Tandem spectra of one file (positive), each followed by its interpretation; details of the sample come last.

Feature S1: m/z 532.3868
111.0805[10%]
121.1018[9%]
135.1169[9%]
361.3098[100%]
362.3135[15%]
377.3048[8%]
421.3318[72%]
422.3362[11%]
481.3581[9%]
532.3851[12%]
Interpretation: C28H54NO8+; most likely C28H50O8 as [M+NH4]+. No structure assigned. RT = 671 s

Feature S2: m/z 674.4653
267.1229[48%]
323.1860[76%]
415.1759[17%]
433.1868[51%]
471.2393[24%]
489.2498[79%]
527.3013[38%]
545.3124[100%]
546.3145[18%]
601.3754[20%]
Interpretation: Tentatively CC(C)(C)c1cc(CCC(=O)OCC(CO)(CO)COC(=O)CCc2cc(C(C)(C)C)c(O)c(C(C)(C)C)c2)cc(C(C)(C)C)c1O or a related isomer (C39H60O8, [M+NH4]+). Confidence 0.52. RT = 681 s.
Peak assignments: 601.3754 = C35H53O8+ loss of C4H11N; 545.3124 = C31H45O8+ loss of C8H19N; 489.2498 = C27H37O8+ loss of C12H27N; 433.1868 = C23H29O8+; 323.1860 = C18H27O5+; 267.1229 = C14H19O5+
Ranked candidates for C39H60O8 [M+NH4]+: CC(C)(C)c1cc(CCC(=O)OCC(CO)(CO)COC(=O)CCc2cc(C(C)(C)C)c(O)c(C(C)(C)C)c2)cc(C(C)(C)C)c1O 43%; other 57%

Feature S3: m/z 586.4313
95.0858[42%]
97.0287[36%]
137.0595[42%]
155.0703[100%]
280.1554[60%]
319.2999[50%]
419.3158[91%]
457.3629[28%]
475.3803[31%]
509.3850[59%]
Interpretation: Low-mass fragments fit 95.0858 C7H11+. No confident formula. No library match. RT = 680 s

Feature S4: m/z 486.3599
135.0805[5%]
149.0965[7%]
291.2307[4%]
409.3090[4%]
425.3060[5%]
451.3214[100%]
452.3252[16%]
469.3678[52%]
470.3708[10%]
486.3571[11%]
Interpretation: Best ion formula, uncertain: C30H48NO4+. Confidence 0.78. RT = 668 s.
Peak assignments: 486.3571 = C30H48NO4+ (precursor); 451.3214 = C30H43O3+ loss of H2O + NH3; 425.3060 = C28H41O3+ loss of C2H7NO; 409.3090 = C28H41O2+ loss of C2H7NO2; 149.0965 = C10H13O+; 135.0805 = C9H11O+
Ranked candidates for C30H44O4 [M+NH4]+: ganoderic acid TR 1, CC(=CCCC(C)C1CC(O)C2(C)C3=CCC4C(C)(C)C(=O)CCC4(C)C3=CCC12C)C(=O)O 20%; CC1=CC(O)(CC(C)C2CCC3(C)C4=CCC5C(C)(C)C(=O)CCC5(C)C4CCC23C)OC1=O 4%; Tyromycic acid d, CC(=CCCC(C)C1CCC2(C)C3=CCC4C(C)(C)C(=O)CCC4(C)C3=CC(O)C12C)C(=O)O 4%; other 72%

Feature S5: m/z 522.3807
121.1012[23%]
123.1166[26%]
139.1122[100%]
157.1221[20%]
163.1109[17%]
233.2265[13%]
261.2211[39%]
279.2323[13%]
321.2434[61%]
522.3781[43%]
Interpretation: No confident formula. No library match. RT = 675 s

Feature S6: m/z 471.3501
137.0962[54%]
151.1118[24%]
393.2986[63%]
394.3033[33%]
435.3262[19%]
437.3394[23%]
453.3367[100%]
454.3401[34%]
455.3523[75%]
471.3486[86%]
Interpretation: C30H47O4+; most likely C30H46O4 as [M+H]+. No structure assigned. Confidence 0.77. RT = 666 s.
Peak assignments: 471.3486 = C30H47O4+ (precursor); 453.3367 = C30H45O3+ loss of H2O; 435.3262 = C30H43O2+ loss of 2 H2O; 151.1118 = C10H15O+; 137.0962 = C9H13O+

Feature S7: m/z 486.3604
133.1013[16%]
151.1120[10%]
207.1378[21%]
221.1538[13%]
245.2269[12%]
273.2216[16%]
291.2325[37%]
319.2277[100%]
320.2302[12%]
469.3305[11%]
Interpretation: Best ion formula, uncertain: C30H48NO4+. This scan alone may not settle the call. Confidence 0.70. RT = 678 s.
Peak assignments: 469.3305 = C30H45O4+ loss of NH3; 319.2277 = C20H31O3+ loss of C10H17NO; 291.2325 = C19H31O2+ loss of C11H17NO2; 273.2216 = C19H29O+; 245.2269 = C18H29+; 221.1538 = C14H21O2+; 207.1378 = C13H19O2+; 151.1120 = C10H15O+
Ranked candidates for C30H44O4 [M+NH4]+: ganoderic acid TR 1, CC(=CCCC(C)C1CC(O)C2(C)C3=CCC4C(C)(C)C(=O)CCC4(C)C3=CCC12C)C(=O)O 13%; CC1=CC(O)(CC(C)C2CCC3(C)C4=CCC5C(C)(C)C(=O)CCC5(C)C4CCC23C)OC1=O 3%; other 84%

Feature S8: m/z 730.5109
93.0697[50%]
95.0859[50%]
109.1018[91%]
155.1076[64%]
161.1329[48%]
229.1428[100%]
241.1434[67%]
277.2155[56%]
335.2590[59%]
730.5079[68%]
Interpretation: Low-mass fragments fit 109.1018 C8H13+, 95.0859 C7H11+, 93.0697 C7H9+. No confident formula. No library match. RT = 664 s

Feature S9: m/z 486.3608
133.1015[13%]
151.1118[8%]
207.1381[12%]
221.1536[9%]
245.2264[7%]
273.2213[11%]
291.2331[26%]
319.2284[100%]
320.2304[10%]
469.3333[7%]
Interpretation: Best ion formula, uncertain: C30H48NO4+. This scan alone may not settle the call. Confidence 0.64. RT = 680 s.
Peak assignments: 469.3333 = C30H45O4+ loss of NH3; 319.2284 = C20H31O3+ loss of C10H17NO; 291.2331 = C19H31O2+ loss of C11H17NO2; 273.2213 = C19H29O+; 245.2264 = C18H29+; 221.1536 = C14H21O2+; 207.1381 = C13H19O2+; 151.1118 = C10H15O+
Ranked candidates for C30H44O4 [M+NH4]+: ganoderic acid TR 1, CC(=CCCC(C)C1CC(O)C2(C)C3=CCC4C(C)(C)C(=O)CCC4(C)C3=CCC12C)C(=O)O 11%; other 89%

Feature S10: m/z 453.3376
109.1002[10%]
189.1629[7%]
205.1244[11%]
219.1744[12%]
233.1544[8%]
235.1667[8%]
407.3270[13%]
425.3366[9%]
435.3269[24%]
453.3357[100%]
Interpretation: Composition C30H45O3+; not identified further. RT = 668 s

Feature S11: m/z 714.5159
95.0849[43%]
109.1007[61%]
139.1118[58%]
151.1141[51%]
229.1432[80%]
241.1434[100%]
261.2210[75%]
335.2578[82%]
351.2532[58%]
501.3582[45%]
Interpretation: No confident formula. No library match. RT = 666 s

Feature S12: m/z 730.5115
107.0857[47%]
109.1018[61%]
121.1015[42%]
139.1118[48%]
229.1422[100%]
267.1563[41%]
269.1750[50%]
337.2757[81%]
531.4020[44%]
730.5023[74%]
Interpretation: Low-mass fragments fit 109.1018 C8H13+, 107.0857 C8H11+. No confident formula. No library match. RT = 680 s

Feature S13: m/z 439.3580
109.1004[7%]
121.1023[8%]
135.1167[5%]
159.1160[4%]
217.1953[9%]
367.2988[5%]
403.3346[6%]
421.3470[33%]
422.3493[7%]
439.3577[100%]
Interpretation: Composition C30H47O2+; not identified further. This scan alone may not settle the call. Confidence 0.97. RT = 685 s.
Peak assignments: 439.3577 = C30H47O2+ (precursor); 421.3470 = C30H45O+ loss of H2O; 367.2988 = C26H39O+ loss of C4H8O; 217.1953 = C16H25+

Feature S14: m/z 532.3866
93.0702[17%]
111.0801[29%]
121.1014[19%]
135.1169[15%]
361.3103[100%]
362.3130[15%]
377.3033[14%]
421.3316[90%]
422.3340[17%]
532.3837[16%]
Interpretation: C28H54NO8+; most likely C28H50O8 as [M+NH4]+. No structure assigned. Confidence 0.95. RT = 664 s.
Peak assignments: 532.3837 = C28H54NO8+ (precursor); 421.3316 = C26H45O4+ loss of C2H9NO4; 111.0801 = C7H11O+; 93.0702 = C7H9+

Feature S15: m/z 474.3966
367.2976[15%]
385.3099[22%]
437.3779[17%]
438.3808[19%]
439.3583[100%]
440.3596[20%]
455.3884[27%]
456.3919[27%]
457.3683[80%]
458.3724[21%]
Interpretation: C30H52NO3+; most likely C30H48O3 as [M+NH4]+. No structure assigned. Confidence 0.90. RT = 680 s.
Peak assignments: 457.3683 = C30H49O3+ loss of NH3; 439.3583 = C30H47O2+ loss of H2O + NH3; 385.3099 = C26H41O2+ loss of C4H11NO

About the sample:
Source given for the study: eudicotyledons
Instrument: Maxis II q-TOF
Preparation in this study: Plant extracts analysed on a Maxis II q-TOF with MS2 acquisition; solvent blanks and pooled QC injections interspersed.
Data set: Various plant parts
Tags: Euphorbia, LC-MS
Repository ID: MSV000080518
